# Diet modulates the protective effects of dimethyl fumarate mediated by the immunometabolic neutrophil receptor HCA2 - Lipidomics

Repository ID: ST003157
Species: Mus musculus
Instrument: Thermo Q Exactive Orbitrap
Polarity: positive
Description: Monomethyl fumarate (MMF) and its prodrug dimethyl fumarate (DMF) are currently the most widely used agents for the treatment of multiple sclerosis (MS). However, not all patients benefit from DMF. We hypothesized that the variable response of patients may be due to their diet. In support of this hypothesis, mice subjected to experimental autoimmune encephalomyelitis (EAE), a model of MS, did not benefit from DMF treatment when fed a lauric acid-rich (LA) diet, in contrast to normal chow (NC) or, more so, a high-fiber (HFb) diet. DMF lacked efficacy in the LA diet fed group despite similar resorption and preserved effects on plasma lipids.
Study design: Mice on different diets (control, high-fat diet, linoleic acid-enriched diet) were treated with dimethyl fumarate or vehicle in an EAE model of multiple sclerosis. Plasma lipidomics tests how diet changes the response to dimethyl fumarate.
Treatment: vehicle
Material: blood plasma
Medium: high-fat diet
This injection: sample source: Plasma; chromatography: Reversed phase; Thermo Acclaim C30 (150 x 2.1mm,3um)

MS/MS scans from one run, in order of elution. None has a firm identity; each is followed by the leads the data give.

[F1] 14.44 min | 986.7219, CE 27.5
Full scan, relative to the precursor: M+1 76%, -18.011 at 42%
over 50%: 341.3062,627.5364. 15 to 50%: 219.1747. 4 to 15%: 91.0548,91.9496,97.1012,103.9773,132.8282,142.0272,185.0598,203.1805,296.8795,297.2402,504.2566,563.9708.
By mass alone: 97.1012 C7H13+, 91.0548 C7H7+.

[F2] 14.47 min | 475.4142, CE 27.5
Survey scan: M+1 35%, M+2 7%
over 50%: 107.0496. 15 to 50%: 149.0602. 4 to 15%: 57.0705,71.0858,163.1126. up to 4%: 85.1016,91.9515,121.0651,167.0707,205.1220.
[M+H]+ of C31H54O3; probably octadecyl 3-(3-tert-butyl-4-hydroxyphenyl)propanoate, CCCCCCCCCCCCCCCCCCOC(=O)CCc1ccc(O)c(C(C)(C)C)c1 or a near isomer. Likely class: Fatty Acyls.
Assigned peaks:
163.1126 C11H15O+
149.0602 C9H9O2+
107.0496 C7H7O+
71.0858 C5H11+
57.0705 C4H9+
Ranked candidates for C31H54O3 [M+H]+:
octadecyl 3-(3-tert-butyl-4-hydroxyphenyl)propanoate, CCCCCCCCCCCCCCCCCCOC(=O)CCc1ccc(O)c(C(C)(C)C)c1 71%
tetradecyl 3-(3,5-ditert-butyl-4-hydroxyphenyl)propanoate, CCCCCCCCCCCCCCOC(=O)CCc1cc(C(C)(C)C)c(O)c(C(C)(C)C)c1 4%
other 25%

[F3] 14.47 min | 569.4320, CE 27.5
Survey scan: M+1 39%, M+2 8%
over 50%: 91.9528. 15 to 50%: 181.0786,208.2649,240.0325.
Composition C35H62KO3+; not identified further. Another ion of the same compound would help confirm this. Much of the strong signal is not assigned to this ion.
